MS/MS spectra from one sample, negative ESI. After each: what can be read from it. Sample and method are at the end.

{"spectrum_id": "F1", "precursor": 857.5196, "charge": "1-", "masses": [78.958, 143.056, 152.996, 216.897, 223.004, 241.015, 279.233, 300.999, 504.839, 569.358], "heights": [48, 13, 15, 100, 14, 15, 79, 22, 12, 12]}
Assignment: Best ion formula, uncertain: C45H78O13P-. It comes off at 411 s. Energy setting: 40.

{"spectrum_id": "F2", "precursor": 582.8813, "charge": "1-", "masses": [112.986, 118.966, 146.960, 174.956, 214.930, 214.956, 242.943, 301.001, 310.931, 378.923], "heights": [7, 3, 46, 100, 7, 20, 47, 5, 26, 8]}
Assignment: Reads as inorganic or metal-containing ion. Estimated probability 0.80. It comes off at 415 s. Energy setting: 40.

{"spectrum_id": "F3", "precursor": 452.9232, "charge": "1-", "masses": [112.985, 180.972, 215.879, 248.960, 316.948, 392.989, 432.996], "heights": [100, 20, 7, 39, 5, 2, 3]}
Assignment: Reads as inorganic or metal-containing ion. Estimated probability 0.80. It comes off at 412 s. Energy setting: 40.

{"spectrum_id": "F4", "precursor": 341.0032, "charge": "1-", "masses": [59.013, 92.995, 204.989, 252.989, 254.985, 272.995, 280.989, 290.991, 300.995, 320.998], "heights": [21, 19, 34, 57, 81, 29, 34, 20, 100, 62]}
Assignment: No confident match or formula. The spectrum may be mixed. It comes off at 409 s. Energy setting: 40.

{"spectrum_id": "F5", "precursor": 435.0069, "charge": "1-", "masses": [278.987, 288.994, 301.007, 326.991, 328.982, 346.995, 354.991, 374.996, 394.987, 414.997], "heights": [18, 18, 35, 43, 53, 17, 40, 69, 67, 100], "annotation": ["", "", "", "", "", "C12H6F7O2S-", "", "C13H8F7NS2-•", "C12H8F7NO2S2-•", "C14H9F6N2O2S2-"]}
Assignment: Best ion formula, uncertain: C14H10F7N2O2S2-. This scan alone may not settle the call. Estimated probability 0.79. The spectrum may be mixed. It comes off at 413 s. Energy setting: 40.

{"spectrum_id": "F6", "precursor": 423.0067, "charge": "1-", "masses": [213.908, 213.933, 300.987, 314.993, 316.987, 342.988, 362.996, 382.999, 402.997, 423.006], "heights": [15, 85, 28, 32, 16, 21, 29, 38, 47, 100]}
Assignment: Reads as inorganic or metal-containing ion. This scan alone may not settle the call. Estimated probability 0.78. The spectrum may be mixed. It comes off at 413 s. Energy setting: 40.

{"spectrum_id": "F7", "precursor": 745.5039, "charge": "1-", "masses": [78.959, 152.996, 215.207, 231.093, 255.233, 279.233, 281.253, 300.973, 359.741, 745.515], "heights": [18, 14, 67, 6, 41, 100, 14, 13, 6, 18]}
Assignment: Ion formula C40H74O10P-; adduct and structure open. This scan alone may not settle the call. It comes off at 408 s. Energy setting: 40.

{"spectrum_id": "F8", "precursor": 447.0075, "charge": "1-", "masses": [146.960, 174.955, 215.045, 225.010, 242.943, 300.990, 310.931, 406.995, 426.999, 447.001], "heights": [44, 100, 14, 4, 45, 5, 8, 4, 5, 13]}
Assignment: Reads as inorganic or metal-containing ion. Estimated probability 0.80. The spectrum may be mixed. It comes off at 414 s. Energy setting: 40.

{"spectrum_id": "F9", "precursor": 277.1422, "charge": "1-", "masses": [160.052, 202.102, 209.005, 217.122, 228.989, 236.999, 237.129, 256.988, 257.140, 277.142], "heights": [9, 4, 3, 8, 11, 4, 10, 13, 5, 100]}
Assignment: Best ion formula, uncertain: C16H21O4-. It comes off at 416 s. Energy setting: 40.

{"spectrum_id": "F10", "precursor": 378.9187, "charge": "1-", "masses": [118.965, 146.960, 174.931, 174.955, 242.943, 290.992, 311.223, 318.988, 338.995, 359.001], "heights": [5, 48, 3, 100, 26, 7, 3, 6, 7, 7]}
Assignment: Reads as inorganic or metal-containing ion. Estimated probability 0.80. It comes off at 411 s. Energy setting: 40.

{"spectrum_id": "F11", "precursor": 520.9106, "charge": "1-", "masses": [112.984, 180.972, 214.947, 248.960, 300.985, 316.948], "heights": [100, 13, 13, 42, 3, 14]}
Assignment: Reads as inorganic or metal-containing ion. Estimated probability 0.80. It comes off at 411 s. Energy setting: 40.

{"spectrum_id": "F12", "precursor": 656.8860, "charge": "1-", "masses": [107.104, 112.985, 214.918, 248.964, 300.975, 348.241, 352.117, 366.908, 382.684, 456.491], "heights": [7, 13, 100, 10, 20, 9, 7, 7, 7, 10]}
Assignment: Reads as inorganic or metal-containing ion. Estimated probability 0.65. It comes off at 412 s. Energy setting: 40.

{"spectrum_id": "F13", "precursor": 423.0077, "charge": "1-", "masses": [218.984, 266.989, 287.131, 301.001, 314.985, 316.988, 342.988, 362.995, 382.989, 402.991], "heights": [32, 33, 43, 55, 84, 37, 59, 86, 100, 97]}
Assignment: Reads as inorganic or metal-containing ion. This scan alone may not settle the call. Estimated probability 0.78. The spectrum may be mixed. It comes off at 411 s. Energy setting: 40.

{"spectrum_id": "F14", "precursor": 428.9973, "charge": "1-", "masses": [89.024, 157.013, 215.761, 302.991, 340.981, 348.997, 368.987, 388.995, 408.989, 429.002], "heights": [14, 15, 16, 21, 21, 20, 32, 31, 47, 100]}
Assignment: Neutral losses: HF to 408.989. The spectrum may be mixed. It comes off at 413 s. Energy setting: 40.

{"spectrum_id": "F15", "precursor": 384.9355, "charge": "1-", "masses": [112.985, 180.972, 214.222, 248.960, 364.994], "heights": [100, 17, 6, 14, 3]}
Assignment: Probably not a sample metabolite as such: salt cluster ion, C6O6F9Na2-. Estimated probability 0.96. It comes off at 415 s. Energy setting: 40.

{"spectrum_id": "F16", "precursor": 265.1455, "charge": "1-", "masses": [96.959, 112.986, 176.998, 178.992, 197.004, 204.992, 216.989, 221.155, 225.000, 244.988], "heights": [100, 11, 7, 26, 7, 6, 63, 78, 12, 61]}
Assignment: Neutral losses: CO2 to 221.155. The spectrum may be mixed. It comes off at 411 s. Energy setting: 40.

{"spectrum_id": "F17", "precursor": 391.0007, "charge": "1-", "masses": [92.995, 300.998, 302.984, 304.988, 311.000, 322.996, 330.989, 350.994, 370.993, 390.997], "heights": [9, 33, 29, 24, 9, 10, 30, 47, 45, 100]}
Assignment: Reads as metal adduct ion. Estimated probability 0.57. It comes off at 415 s. Energy setting: 40.

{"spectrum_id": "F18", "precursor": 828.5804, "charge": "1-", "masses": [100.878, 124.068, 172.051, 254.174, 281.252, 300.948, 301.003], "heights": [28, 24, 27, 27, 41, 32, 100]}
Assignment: Best ion formula, uncertain: C45H83NO10P-. This scan alone may not settle the call. It comes off at 415 s. Energy setting: 40.

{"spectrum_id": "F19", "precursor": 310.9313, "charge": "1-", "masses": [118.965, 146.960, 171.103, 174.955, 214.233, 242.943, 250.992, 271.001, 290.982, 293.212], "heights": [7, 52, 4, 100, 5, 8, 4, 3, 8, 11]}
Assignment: Reads as inorganic or metal-containing ion. This scan alone may not settle the call. Estimated probability 0.78. The spectrum may be mixed. It comes off at 408 s. Energy setting: 40.

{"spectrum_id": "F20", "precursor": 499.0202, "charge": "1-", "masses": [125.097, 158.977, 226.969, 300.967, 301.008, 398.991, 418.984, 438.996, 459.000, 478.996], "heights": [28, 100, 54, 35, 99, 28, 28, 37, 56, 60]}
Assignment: Neutral losses: C2H4O2 to 438.996. The spectrum may be mixed. It comes off at 415 s. Energy setting: 40.

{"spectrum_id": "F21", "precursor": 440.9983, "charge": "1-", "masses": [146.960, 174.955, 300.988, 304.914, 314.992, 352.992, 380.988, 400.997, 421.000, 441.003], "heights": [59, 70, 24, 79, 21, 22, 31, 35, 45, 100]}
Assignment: Reads as inorganic or metal-containing ion. This scan alone may not settle the call. Estimated probability 0.78. The spectrum may be mixed. It comes off at 411 s. Energy setting: 40.

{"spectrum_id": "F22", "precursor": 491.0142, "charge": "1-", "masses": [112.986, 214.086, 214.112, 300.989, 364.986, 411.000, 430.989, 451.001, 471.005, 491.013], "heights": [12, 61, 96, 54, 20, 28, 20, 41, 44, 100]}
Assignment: Neutral losses: HF to 471.005. The spectrum may be mixed. It comes off at 414 s. Energy setting: 40.

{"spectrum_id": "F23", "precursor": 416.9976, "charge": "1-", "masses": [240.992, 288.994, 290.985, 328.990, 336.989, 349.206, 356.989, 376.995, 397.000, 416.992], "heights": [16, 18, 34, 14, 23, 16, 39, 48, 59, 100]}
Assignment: Best ion formula, uncertain: C14H8F7N2OS2-. This ion alone may not settle the call. The spectrum may be mixed. It comes off at 408 s. Energy setting: 40.

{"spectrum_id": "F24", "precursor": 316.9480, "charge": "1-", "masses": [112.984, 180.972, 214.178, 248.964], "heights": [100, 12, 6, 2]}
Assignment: Probably not a sample metabolite as such: salt cluster ion, C5HO6F6Na2-. Estimated probability 0.95. It comes off at 413 s. Energy setting: 40.

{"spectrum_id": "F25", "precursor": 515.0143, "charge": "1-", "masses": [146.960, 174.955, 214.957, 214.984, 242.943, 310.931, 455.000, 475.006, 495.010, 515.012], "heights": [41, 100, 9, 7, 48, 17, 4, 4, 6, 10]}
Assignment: Reads as inorganic or metal-containing ion. Estimated probability 0.80. The spectrum may be mixed. It comes off at 407 s. Energy setting: 40.

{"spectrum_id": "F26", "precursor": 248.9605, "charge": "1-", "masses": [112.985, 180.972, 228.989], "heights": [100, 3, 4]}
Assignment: Probably not a sample metabolite as such: salt cluster ion, C4O4F6Na-. Estimated probability 0.97. It comes off at 408 s. Energy setting: 40.

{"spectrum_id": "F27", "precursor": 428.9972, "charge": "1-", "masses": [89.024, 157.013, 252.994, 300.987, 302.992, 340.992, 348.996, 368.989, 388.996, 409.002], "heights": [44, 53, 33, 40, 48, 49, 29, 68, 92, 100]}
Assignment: Unknown. The spectrum may be mixed. It comes off at 410 s. Energy setting: 40.

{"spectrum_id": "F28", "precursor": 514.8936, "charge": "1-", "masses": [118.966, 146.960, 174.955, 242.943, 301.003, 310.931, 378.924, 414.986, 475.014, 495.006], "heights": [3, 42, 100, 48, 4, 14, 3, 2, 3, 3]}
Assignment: Reads as inorganic or metal-containing ion. This scan alone may not settle the call. Estimated probability 0.78. It comes off at 409 s. Energy setting: 40.

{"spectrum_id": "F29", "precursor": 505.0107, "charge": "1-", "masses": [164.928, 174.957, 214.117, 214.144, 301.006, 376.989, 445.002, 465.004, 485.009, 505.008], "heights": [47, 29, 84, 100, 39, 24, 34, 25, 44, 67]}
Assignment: Reads as inorganic or metal-containing ion. This scan alone may not settle the call. Estimated probability 0.78. The spectrum may be mixed. It comes off at 413 s. Energy setting: 40.

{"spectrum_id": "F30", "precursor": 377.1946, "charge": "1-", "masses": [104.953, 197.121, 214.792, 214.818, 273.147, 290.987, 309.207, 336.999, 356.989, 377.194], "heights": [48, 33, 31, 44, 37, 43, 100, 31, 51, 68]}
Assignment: Ion formula C19H30NaO6-; adduct and structure open. This ion alone may not settle the call. The spectrum may be mixed. It comes off at 415 s. Energy setting: 40.

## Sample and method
Organism or sample type: Triticum aestivum
Acquired on: Thermo Q Exactive HF-X Orbitrap
Preparation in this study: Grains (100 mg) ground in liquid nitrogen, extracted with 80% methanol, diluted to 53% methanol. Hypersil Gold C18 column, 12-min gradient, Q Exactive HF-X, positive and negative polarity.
Sample metadata: method: negative polarity, C18; extract: 80% methanol; strain: Zhengmai 7698; material: grain; chromatography: Reversed phase; Thermo Hypersil GOLD C18 (100 x 2.1mm, 1.9um)
Title: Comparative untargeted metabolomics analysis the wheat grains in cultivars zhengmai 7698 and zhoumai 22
